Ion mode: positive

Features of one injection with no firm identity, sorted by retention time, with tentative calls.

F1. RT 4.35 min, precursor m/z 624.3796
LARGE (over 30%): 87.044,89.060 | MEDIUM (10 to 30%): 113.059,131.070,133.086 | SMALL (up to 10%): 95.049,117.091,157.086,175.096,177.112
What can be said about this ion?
Low-mass fragments fit 157.086 C8H13O3+, 131.070 C6H11O3+, 113.059 C6H9O2+, 95.049 C6H7O+, 89.060 C4H9O2+, 87.044 C4H7O2+.

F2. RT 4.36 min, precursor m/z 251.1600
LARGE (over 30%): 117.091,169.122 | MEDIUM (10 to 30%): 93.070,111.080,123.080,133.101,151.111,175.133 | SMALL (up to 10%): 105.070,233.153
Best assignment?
Low-mass fragments fit 169.122 C10H17O2+, 117.091 C6H13O2+, 111.080 C7H11O+.

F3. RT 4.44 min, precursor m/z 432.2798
LARGE (over 30%): 87.044 [C4H7O2+] | MEDIUM (10 to 30%): 89.060 [C4H9O2+ (*CCOCCO)],113.059 [C6H9O2+],131.070 [C6H11O3+],133.086,175.096 [C8H15O4+] | SMALL (up to 10%): 95.049 [C6H7O+],351.201 [C16H31O8+ (loss of C2H11NO2)],379.138,397.147
Which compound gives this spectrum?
Likely Nonaethylene glycol, OCCOCCOCCOCCOCCOCCOCCOCCOCCO (C18H38O10, [M+NH4]+). Likely class: Organooxygen compounds. Estimated probability 0.77.
Chance of each structure for C18H38O10 [M+NH4]+: Nonaethylene glycol, OCCOCCOCCOCCOCCOCCOCCOCCOCCO: 0.77; none of these: 0.23

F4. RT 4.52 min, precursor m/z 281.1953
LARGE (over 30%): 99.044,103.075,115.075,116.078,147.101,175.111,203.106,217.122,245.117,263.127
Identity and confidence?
Ion formula probably C13H29O6+.

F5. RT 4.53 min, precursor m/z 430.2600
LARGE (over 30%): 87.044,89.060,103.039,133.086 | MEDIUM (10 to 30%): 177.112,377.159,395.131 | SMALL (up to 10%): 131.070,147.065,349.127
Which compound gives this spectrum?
Tentative formulas, best first: C25H36NO5+ (score 0.24, explains 64%). Low-mass fragments fit 131.070 C6H11O3+, 103.039 C4H7O3+, 89.060 C4H9O2+, 87.044 C4H7O2+.

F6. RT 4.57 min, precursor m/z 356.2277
LARGE (over 30%): 103.039 [C4H7O3+],117.054 [C5H9O3+],127.075 [C7H11O2+],131.070 [C6H11O3+],321.132 | MEDIUM (10 to 30%): 89.060 [C4H9O2+],101.059 [C5H9O2+],103.075 [C5H11O2+],303.121,339.143
Annotation?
C15H34NO8+; most likely C15H30O8 as [M+NH4]+. No structure assigned. Estimated probability 0.79.

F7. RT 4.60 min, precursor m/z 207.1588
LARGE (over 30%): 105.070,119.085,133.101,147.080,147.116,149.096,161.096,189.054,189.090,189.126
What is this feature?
C10H23O4+; most likely C10H22O4 as [M+H]+. No structure assigned.

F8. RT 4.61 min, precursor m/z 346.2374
LARGE (over 30%): 346.237 [C21H32NO3+ precursor] | MEDIUM (10 to 30%): 245.177 [C16H23NO+•] | SMALL (up to 10%): 230.153 [C15H20NO+],247.132 [C15H19O3+ (loss of C6H13N)],265.106,265.142,275.127,293.137,311.111,311.148
Identity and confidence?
Ion formula probably C21H32NO3+. This scan alone may not settle the call. Estimated probability 0.74.
